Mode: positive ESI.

add_spectrum(spectrum_id="F1", parent_mz=355.2237, charge_state="1+", ms2=[(227.1274,100),(121.0648,58,"C8H9O+"),(57.0706,49,"C4H9+"),(165.0908,44,"C10H13O2+"),(89.0601,30,"C4H9O2+"),(133.0858,16,"C6H13O3+"),(228.1307,8),(90.9770,7),(139.0750,7,"C8H11O2+"),(93.0703,7,"C7H9+"),(59.0611,5),(220.9342,5),(95.0859,5,"C7H11+"),(147.0802,5,"C10H11O+")])
Ion formula probably C16H36O6P+. This spectrum alone may not be enough to confirm it. Estimated probability 0.60. Observed at 5.5 min.

add_spectrum(spectrum_id="F2", parent_mz=125.0960, charge_state="1+", ms2=[(125.0960,100,"precursor"),(84.0448,63),(84.9602,45),(57.0342,44,"C3H5O+ (loss of C5H8)"),(81.0704,41,"C6H9+ (loss of C2H4O)"),(55.0550,35,"C4H7+ (loss of C4H6O)"),(79.0547,31,"C6H7+ (loss of C2H6O)"),(107.0858,19,"C8H11+ (loss of H2O)"),(97.1015,19,"C7H13+ (loss of CO)"),(67.0548,13,"C5H7+ (loss of C3H6O)"),(83.0496,10,"C5H7O+ (loss of C3H6)"),(69.0705,8,"C5H9+ (loss of C3H4O)"),(102.9705,7),(83.0609,6)])
Likely formula C8H12O ([M+H]+, ion C8H13O+). Estimated probability 0.75. Observed at 5.9 min.

add_spectrum(spectrum_id="F3", parent_mz=356.2788, charge_state="1+", ms2=[(227.1274,100,"C12H19O4+ (*c1ccc(OCCOCCOCCO)cc1)"),(121.0649,59,"C8H9O+"),(57.0706,48,"C4H9+ (*C(C)(C)C)"),(165.0908,40,"C10H13O2+"),(89.0601,30),(133.0858,16),(228.1311,15),(90.9771,10),(317.2084,7),(139.0752,6,"C8H11O2+"),(320.2554,6),(220.9339,5),(122.0681,5),(93.0703,5,"C7H9+")])
Likely CC(C)(C)CC(C)(C)c1ccc(OCCOCCOCCO)cc1 (C20H34O4, [M+NH4]+). Class: Benzene and substituted derivatives. Estimated probability 0.72. Observed at 5.5 min.
Possible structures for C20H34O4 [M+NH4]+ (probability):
- CC(C)(C)CC(C)(C)c1ccc(OCCOCCOCCO)cc1 0.72
- other 0.28

add_spectrum(spectrum_id="F4", parent_mz=394.2580, charge_state="1+", ms2=[(149.0232,100,"C8H5O3+"),(113.0963,81,"C7H13O+"),(85.0652,51,"C5H9O+"),(89.0601,51),(57.0706,48,"C4H9+"),(71.0861,37,"C5H11+"),(195.1225,33,"C8H19O5+"),(133.0859,24),(85.1016,20,"C6H13+"),(377.3253,15),(87.0446,13,"C4H7O2+"),(95.0857,8,"C7H11+"),(150.0265,7),(378.3317,6)])
Likely formula C22H32O5 ([M+NH4]+, ion C22H36NO5+). Estimated probability 0.82. Observed at 6.1 min.

add_spectrum(spectrum_id="F5", parent_mz=708.4876, charge_state="1+", ms2=[(89.0601,100,"C4H9O2+ (*CCOCCO)"),(133.0858,61,"C6H13O3+ (*CCOCCOCCO)"),(57.0706,41,"C4H9+ (*C(C)(C)C)"),(233.1897,24,"C16H25O+ (*CCOc1ccc(C(C)(C)CC(C)(C)C)cc1)"),(277.2155,24),(87.0444,22,"C4H7O2+"),(121.0647,16,"C8H9O+"),(177.1118,13,"C8H17O4+ (*CCOCCOCCOCCO)"),(147.0801,12,"C10H11O+"),(165.0909,9,"C10H13O2+"),(131.0701,8,"C6H11O3+"),(278.2194,5),(234.1928,5),(175.0963,4,"C8H15O4+")])
Likely Octoxynol-11, CC(C)(C)CC(C)(C)c1ccc(OCCOCCOCCOCCOCCOCCOCCOCCOCCOCCOCCO)cc1 (C36H66O12, [M+NH4]+). Class: Benzene and substituted derivatives. Estimated probability 0.75. Observed at 5.4 min.
Possible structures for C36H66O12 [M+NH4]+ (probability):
- Octoxynol-11, CC(C)(C)CC(C)(C)c1ccc(OCCOCCOCCOCCOCCOCCOCCOCCOCCOCCOCCO)cc1 0.75
- CCCCCCCCc1ccc(OCCOCCOCCOCCOCCOCCOCCOCCOCCOCCOCCO)cc1 0.03
- other 0.22

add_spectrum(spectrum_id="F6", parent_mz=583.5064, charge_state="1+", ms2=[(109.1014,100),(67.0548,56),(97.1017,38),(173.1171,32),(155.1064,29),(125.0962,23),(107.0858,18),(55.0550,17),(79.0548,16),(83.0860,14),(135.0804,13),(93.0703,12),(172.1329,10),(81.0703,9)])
By mass alone: 173.1171 C9H17O3+, 135.0804 C9H11O+, 125.0962 C8H13O+, 109.1014 C8H13+, 107.0858 C8H11+, 97.1017 C7H13+, 93.0703 C7H9+, 83.0860 C6H11+, 81.0703 C6H9+, 79.0548 C6H7+, 67.0548 C5H7+. No confident formula. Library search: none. Observed at 6.0 min.

add_spectrum(spectrum_id="F7", parent_mz=349.2938, charge_state="1+", ms2=[(89.0601,100),(227.2000,34),(133.0858,33),(71.0861,33,"C5H11+"),(195.1227,28,"C8H19O5+"),(57.0706,27,"C4H9+"),(85.1016,25,"C6H13+"),(349.2946,13,"precursor"),(90.9770,13),(85.0654,12,"C5H9O+"),(151.0964,8,"C6H15O4+"),(82.9452,7),(194.1148,7),(177.1123,6)])
[M+H]+ of C19H40O5; a weak lead is 2-[2-[2-(2-undecoxyethoxy)ethoxy]ethoxy]ethanol, CCCCCCCCCCCOCCOCCOCCOCCO or something close to it. Class: Organooxygen compounds. Estimated probability 0.69. Observed at 5.7 min.
Possible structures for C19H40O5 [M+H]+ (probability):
- 2-[2-[2-(2-undecoxyethoxy)ethoxy]ethoxy]ethanol, CCCCCCCCCCCOCCOCCOCCOCCO 0.69
- other 0.31

add_spectrum(spectrum_id="F8", parent_mz=283.1487, charge_state="1+", ms2=[(114.9614,100,"H4O3PS+"),(171.0236,71,"C4H12O3PS+"),(80.9483,35),(57.0706,19,"C4H9+"),(69.0705,15,"C5H9+"),(109.1014,15,"C8H13+"),(83.0860,13,"C6H11+"),(95.0859,13,"C7H11+"),(81.0704,10,"C6H9+"),(67.0549,9,"C5H7+"),(97.1015,8,"C7H13+"),(90.9771,7),(135.1165,7,"C10H15+"),(107.0858,6,"C8H11+")])
Likely formula C12H27O3PS ([M+H]+, ion C12H28O3PS+). Estimated probability 0.77. Observed at 5.7 min.

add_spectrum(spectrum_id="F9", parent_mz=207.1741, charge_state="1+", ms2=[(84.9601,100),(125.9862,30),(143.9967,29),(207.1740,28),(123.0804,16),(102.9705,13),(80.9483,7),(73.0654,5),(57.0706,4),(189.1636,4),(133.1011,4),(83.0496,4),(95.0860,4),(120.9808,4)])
Ion formula C14H23O+; adduct and structure open. Much of the strong signal is not assigned to this ion. Observed at 5.2 min.

add_spectrum(spectrum_id="F10", parent_mz=308.2944, charge_state="1+", ms2=[(95.0858,100,"C7H11+"),(81.0704,89,"C6H9+"),(109.1013,62,"C8H13+"),(69.0705,60,"C5H9+"),(83.0860,49,"C6H11+"),(97.1015,47,"C7H13+"),(57.0706,44,"C4H9+"),(121.1012,37,"C9H13+"),(67.0548,35,"C5H7+"),(291.2679,31,"C20H35O+ (loss of NH3)"),(71.0861,29,"C5H11+"),(133.1010,29,"C10H13+"),(293.2473,28),(123.1169,28,"C9H15+")])
A weak lead: FA 20:2 amide, C20H37NO, [M+H]+. Estimated probability 0.58. Observed at 5.7 min.

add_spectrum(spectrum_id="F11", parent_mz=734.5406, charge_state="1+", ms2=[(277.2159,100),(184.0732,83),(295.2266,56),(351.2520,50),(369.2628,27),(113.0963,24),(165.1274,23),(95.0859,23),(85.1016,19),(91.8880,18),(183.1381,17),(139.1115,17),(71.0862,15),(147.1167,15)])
By mass alone: 165.1274 C11H17O+, 147.1167 C11H15+, 139.1115 C9H15O+, 113.0963 C7H13O+, 95.0859 C7H11+, 85.1016 C6H13+, 71.0862 C5H11+. No confident formula. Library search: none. Observed at 5.3 min.

add_spectrum(spectrum_id="F12", parent_mz=752.5133, charge_state="1+", ms2=[(89.0601,100,"C4H9O2+ (*CCOCCO)"),(57.0706,52,"C4H9+ (*C(C)(C)C)"),(133.0858,51,"C6H13O3+ (*CCOCCOCCO)"),(87.0445,38,"C4H7O2+"),(277.2156,33,"C18H29O2+ (*CCOCCOc1ccc(C(C)(C)CC(C)(C)C)cc1)"),(121.0648,19,"C8H9O+"),(233.1892,16),(177.1119,14,"C8H17O4+ (*CCOCCOCCOCCO)"),(165.0907,12,"C10H13O2+"),(147.0804,11,"C10H11O+"),(131.0700,10,"C6H11O3+"),(91.8872,8),(732.5945,7),(278.2205,6)])
Likely CC(C)(C)CC(C)(C)c1ccc(OCCOCCOCCOCCOCCOCCOCCOCCOCCOCCOCCOCCO)cc1 (C38H70O13, [M+NH4]+). Class: Benzene and substituted derivatives. Estimated probability 0.75. Observed at 5.4 min.
Possible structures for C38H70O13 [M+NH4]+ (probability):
- CC(C)(C)CC(C)(C)c1ccc(OCCOCCOCCOCCOCCOCCOCCOCCOCCOCCOCCOCCO)cc1 0.75
- CCCCCCCCc1ccc(OCCOCCOCCOCCOCCOCCOCCOCCOCCOCCOCCOCCO)cc1 0.04
- other 0.21

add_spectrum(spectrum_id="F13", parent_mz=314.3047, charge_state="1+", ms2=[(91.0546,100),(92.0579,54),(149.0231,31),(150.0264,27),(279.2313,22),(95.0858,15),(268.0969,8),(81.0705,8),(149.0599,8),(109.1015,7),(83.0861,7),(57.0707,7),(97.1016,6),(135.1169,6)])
Ion formula probably C19H40NO2+. Much of the strong signal is not assigned to this ion. Observed at 5.7 min.

add_spectrum(spectrum_id="F14", parent_mz=591.5085, charge_state="1+", ms2=[(296.2578,100,"C18H34NO2+"),(279.2313,64,"C18H31O2+"),(57.0706,32,"C4H9+"),(297.2610,26),(127.1117,26,"C8H15O+"),(109.1014,17,"C8H13+"),(169.1222,16,"C10H17O2+"),(280.2349,15),(81.0704,14,"C6H9+"),(95.0858,13,"C7H11+"),(135.1167,13,"C10H15+"),(261.2210,10,"C18H29O+"),(153.1271,9,"C10H17O+"),(139.1113,8,"C9H15O+")])
Ion formula probably C36H67N2O4+. Estimated probability 0.50. Observed at 5.3 min.

add_spectrum(spectrum_id="F15", parent_mz=488.3575, charge_state="1+", ms2=[(89.0601,100),(133.0858,59),(57.0706,57,"C4H9+ (*C(C)(C)C)"),(121.0648,53,"C8H9O+"),(165.0907,49,"C10H13O2+"),(359.2060,44,"C18H31O7+ (*c1ccc(OCCOCCOCCOCCOCCOCCO)cc1)"),(277.2153,34),(233.1897,25,"C16H25O+ (*CCOc1ccc(C(C)(C)CC(C)(C)C)cc1)"),(471.3302,18),(360.2094,13),(177.1121,11),(209.1175,11,"C12H17O3+"),(93.0703,9,"C7H9+"),(87.0446,8,"C4H7O2+")])
Likely CC(C)(C)CC(C)(C)c1ccc(OCCOCCOCCOCCOCCOCCO)cc1 (C26H46O7, [M+NH4]+). Class: Benzene and substituted derivatives. Estimated probability 0.77. Observed at 5.5 min.
Possible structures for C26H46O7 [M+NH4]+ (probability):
- CC(C)(C)CC(C)(C)c1ccc(OCCOCCOCCOCCOCCOCCO)cc1 0.77
- other 0.23

add_spectrum(spectrum_id="F16", parent_mz=335.1248, charge_state="1+", ms2=[(151.0962,100),(89.0601,71),(335.1247,48,"precursor"),(57.0706,35,"C4H9+"),(85.1016,26,"C6H13+"),(71.0861,21,"C5H11+"),(295.1657,17),(133.0859,17),(319.2830,12),(107.0704,10,"C4H11O3+"),(80.9483,10),(206.1147,10),(90.9769,9),(220.1299,8)])
Ion formula C19H20NaO4+; adduct and structure open. This ion alone may not settle the call. Estimated probability 0.97. Observed at 5.7 min.

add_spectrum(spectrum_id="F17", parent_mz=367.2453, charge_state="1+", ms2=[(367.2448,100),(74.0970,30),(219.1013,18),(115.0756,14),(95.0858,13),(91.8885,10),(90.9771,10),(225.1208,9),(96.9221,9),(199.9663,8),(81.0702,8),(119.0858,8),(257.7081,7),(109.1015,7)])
Ion formula probably C19H36NaO5+. This ion alone may not settle the call. Observed at 5.2 min.

add_spectrum(spectrum_id="F18", parent_mz=305.2680, charge_state="1+", ms2=[(89.0601,100),(71.0861,63,"C5H11+"),(57.0706,55,"C4H9+"),(85.1016,43,"C6H13+"),(90.9770,29),(107.0705,27,"C4H11O3+"),(151.0963,23,"C6H15O4+"),(59.0498,18,"C3H7O+"),(133.0858,15),(165.1122,6,"C7H17O4+"),(69.0706,5,"C5H9+"),(149.0232,5),(72.0895,5),(86.1050,4)])
[M+H]+ of C17H36O4; a weak lead is 2-[2-(2-undecoxyethoxy)ethoxy]ethanol, CCCCCCCCCCCOCCOCCOCCO or something close to it. Estimated probability 0.69. Observed at 5.7 min.
Possible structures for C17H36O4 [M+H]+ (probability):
- 2-[2-(2-undecoxyethoxy)ethoxy]ethanol, CCCCCCCCCCCOCCOCCOCCO 0.69
- 2-[2-[2-(2-methyldecoxy)ethoxy]ethoxy]ethanol, CCCCCCCCC(C)COCCOCCOCCO 0.04
- other 0.27

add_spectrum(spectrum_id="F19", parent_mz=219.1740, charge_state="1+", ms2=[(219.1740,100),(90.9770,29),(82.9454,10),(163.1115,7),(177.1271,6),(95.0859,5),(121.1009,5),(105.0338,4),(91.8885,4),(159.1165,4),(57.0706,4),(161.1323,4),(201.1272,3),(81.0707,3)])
Ion formula C15H23O+; adduct and structure open. Observed at 5.1 min.

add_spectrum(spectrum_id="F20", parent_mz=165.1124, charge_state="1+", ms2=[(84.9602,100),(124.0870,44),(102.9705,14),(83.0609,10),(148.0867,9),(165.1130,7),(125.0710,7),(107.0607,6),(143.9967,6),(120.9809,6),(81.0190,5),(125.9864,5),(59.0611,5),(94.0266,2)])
Ion formula probably C8H13N4+. Much of the strong signal is not assigned to this ion. Observed at 6.0 min.

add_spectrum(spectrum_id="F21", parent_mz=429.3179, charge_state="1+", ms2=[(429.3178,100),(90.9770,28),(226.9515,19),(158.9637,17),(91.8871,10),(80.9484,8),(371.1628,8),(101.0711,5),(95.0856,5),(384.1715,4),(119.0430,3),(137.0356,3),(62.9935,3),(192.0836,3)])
Ion formula C22H46NaO6+; adduct and structure open. This ion alone may not settle the call. Observed at 6.0 min.

add_spectrum(spectrum_id="F22", parent_mz=324.2891, charge_state="1+", ms2=[(307.2625,100,"C20H35O2+ (loss of NH3)"),(95.0859,67,"C7H11+"),(81.0704,63,"C6H9+"),(67.0548,41,"C5H7+"),(109.1013,36,"C8H13+"),(69.0705,32,"C5H9+"),(71.0861,28,"C5H11+"),(324.2894,27,"precursor"),(57.0706,27,"C4H9+"),(123.1169,25,"C9H15+"),(83.0860,25,"C6H11+"),(121.1013,24,"C9H13+"),(135.1167,24,"C10H15+"),(308.2658,23)])
Likely formula C20H34O2 ([M+NH4]+, ion C20H38NO2+). Estimated probability 0.84. Observed at 5.9 min.

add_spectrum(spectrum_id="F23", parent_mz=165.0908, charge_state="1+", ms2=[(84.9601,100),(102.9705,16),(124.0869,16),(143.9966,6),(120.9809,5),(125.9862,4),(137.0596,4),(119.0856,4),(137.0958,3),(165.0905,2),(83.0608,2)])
Likely formula C10H12O2 ([M+H]+, ion C10H13O2+). Much of the strong signal is not assigned to this ion. Observed at 5.3 min.

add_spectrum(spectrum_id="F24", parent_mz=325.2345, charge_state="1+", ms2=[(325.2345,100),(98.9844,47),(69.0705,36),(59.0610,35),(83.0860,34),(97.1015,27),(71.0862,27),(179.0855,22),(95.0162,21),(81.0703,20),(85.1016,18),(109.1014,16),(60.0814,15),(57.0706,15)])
By mass alone: 109.1014 C8H13+, 97.1015 C7H13+, 85.1016 C6H13+, 83.0860 C6H11+, 81.0703 C6H9+, 71.0862 C5H11+, 69.0705 C5H9+, 60.0814 C3H10N+, 59.0610 C2H7N2+. No confident formula. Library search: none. Observed at 5.3 min.

add_spectrum(spectrum_id="F25", parent_mz=251.1266, charge_state="1+", ms2=[(149.0232,100,"C8H5O3+"),(57.0706,39,"C4H9+"),(123.1168,22,"C9H15+"),(95.0859,19,"C7H11+"),(211.1691,15),(80.9483,14),(81.0703,13,"C6H9+"),(153.0908,13,"C9H13O2+ (loss of C5H6O2)"),(69.0705,13,"C5H9+"),(151.1116,12,"C10H15O+"),(109.1012,11,"C8H13+"),(235.2050,11),(150.0265,10),(125.0961,8,"C8H13O+")])
Ion formula probably C14H19O4+. Estimated probability 0.68. Observed at 5.2 min.

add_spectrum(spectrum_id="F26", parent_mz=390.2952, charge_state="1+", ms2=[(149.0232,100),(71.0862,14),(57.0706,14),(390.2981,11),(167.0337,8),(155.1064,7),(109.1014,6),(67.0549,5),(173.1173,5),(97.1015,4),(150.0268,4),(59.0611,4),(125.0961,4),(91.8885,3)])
By mass alone: 173.1173 C9H17O3+, 155.1064 C9H15O2+, 109.1014 C8H13+, 71.0862 C5H11+, 67.0549 C5H7+. No confident formula. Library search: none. Observed at 6.1 min.

add_spectrum(spectrum_id="F27", parent_mz=195.1740, charge_state="1+", ms2=[(139.1116,100,"C9H15O+ (loss of C4H8)"),(195.1741,67,"precursor"),(98.9845,57),(57.0706,30,"C4H9+"),(140.1149,14),(149.9611,14),(95.0495,14,"C6H7O+"),(167.0700,14),(113.9638,12),(131.9507,12),(125.9642,11),(172.9774,8),(109.1013,6,"C8H13+ (loss of C5H10O)"),(149.0595,6)])
Likely formula C13H22O ([M+H]+, ion C13H23O+). Estimated probability 0.90. Observed at 5.3 min.

add_spectrum(spectrum_id="F28", parent_mz=233.1897, charge_state="1+", ms2=[(233.1896,100,"precursor"),(89.0601,25),(71.0861,23,"C5H11+"),(57.0706,18,"C4H9+"),(107.0705,13),(85.1016,12,"C6H13+"),(217.1583,9,"C15H21O+ (loss of CH4)"),(218.1619,2),(72.0894,1),(90.0634,1),(91.8878,1),(96.9221,1),(135.0807,1),(149.1317,1)])
Ion formula probably C16H25O+. Estimated probability 0.83. Observed at 5.0 min.
Possible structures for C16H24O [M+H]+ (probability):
- 1-(3,5-ditert-butylphenyl)ethanone, CC(=O)c1cc(C(C)(C)C)cc(C(C)(C)C)c1 0.10
- other 0.90

add_spectrum(spectrum_id="F29", parent_mz=233.2108, charge_state="1+", ms2=[(89.0601,100),(71.0861,75,"C5H11+"),(107.0705,61,"C4H11O3+"),(57.0706,52,"C4H9+"),(85.1016,36,"C6H13+"),(121.1012,7,"C9H13+"),(96.9221,6),(90.0635,5),(133.1009,4),(215.1421,3),(159.1165,3),(77.8931,3),(153.9146,3),(134.8613,3)])
Tentatively 2-(2-nonoxyethoxy)ethanol, CCCCCCCCCOCCOCCO (C13H28O3, [M+H]+). Class: Organooxygen compounds. Estimated probability 0.57. Observed at 5.1 min.
Possible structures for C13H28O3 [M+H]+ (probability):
- 2-(2-nonoxyethoxy)ethanol, CCCCCCCCCOCCOCCO 0.57
- 2-[2-(7-methyloctoxy)ethoxy]ethanol, CC(C)CCCCCCOCCOCCO 0.04
- other 0.39

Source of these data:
Acquired on: Q Exactive
Study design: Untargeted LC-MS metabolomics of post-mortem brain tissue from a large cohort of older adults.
Material: standard mix
Run type: standard
Project: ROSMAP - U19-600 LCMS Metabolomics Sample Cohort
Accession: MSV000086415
